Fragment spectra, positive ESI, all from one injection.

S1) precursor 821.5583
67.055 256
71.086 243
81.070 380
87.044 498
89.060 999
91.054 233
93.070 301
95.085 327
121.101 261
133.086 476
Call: Likely formula C41H82O14 ([M+Na]+, ion C41H82NaO14+). Another ion of the same compound would help confirm this. It comes off at 491 s.

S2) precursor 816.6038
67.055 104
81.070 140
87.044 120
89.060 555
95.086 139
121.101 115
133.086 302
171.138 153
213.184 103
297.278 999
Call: Fragment formulas: 297.278 C19H37O2+, 89.060 C4H9O2+. Likely formula C41H82O14 ([M+NH4]+, ion C41H86NO14+). It comes off at 491 s.
Possible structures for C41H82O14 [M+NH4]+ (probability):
  CCCCCCCCCCCCCCCCC(=O)OCCOCCOCCOCCOCCOCCOCCOCCOCCOCCOCCOCCO (in silico) 0.13
  none of these 0.87

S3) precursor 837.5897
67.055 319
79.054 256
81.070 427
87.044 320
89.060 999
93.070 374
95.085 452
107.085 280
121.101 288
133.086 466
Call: Best ion formula, uncertain: C42H86NaO14+. Another ion of the same compound would help confirm this. It comes off at 492 s.

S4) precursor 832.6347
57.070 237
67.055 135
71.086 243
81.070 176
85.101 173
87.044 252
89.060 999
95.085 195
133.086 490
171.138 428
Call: Fragment formulas: 171.138 C10H19O2+, 95.085 C7H11+, 89.060 C4H9O2+, 87.044 C4H7O2+, 71.086 C5H11+, 57.070 C4H9+. Best ion formula, uncertain: C42H90NO14+. It comes off at 492 s.
Possible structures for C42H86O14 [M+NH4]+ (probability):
  CCCCCCCCCCCCCCCCOCCOCCOCCOCCOCCOCCOCCOCCOCCOCCOCCOCCOCCO 0.30
  none of these 0.70

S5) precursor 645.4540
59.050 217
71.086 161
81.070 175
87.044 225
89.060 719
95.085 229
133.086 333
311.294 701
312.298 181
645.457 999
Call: Likely formula C33H66O10 ([M+Na]+, ion C33H66NaO10+). Another ion of the same compound would help confirm this. It comes off at 492 s.

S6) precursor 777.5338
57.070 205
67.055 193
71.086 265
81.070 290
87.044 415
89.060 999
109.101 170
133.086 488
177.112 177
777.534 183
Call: Likely formula C39H78O13 ([M+Na]+, ion C39H78NaO13+). Another ion of the same compound would help confirm this. It comes off at 493 s.

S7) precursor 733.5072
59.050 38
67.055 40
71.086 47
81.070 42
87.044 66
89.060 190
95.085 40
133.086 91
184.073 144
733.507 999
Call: Fragments with one fitting formula: 95.085 C7H11+, 89.060 C4H9O2+, 87.044 C4H7O2+, 81.070 C6H9+, 71.086 C5H11+, 67.055 C5H7+, 59.050 C3H7O+. It comes off at 493 s.

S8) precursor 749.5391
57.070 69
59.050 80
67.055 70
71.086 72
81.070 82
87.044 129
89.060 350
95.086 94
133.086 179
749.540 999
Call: Tentatively CCCCCCCCCCCCCCCCOCCOCCOCCOCCOCCOCCOCCOCCOCCOCCOCCO or a related isomer (C38H78O12, [M+Na]+). Another ion of the same compound would help confirm this. It comes off at 494 s.

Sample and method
Organism or sample type: Homo sapiens
MS platform: Q Exactive
Study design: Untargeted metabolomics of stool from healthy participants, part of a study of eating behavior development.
Method: C18 RP-UHPLC, Q Exactive, positive mode
Material: stool
Clinical group: healthy
Extract: ethanol-water (9:1)
Dataset: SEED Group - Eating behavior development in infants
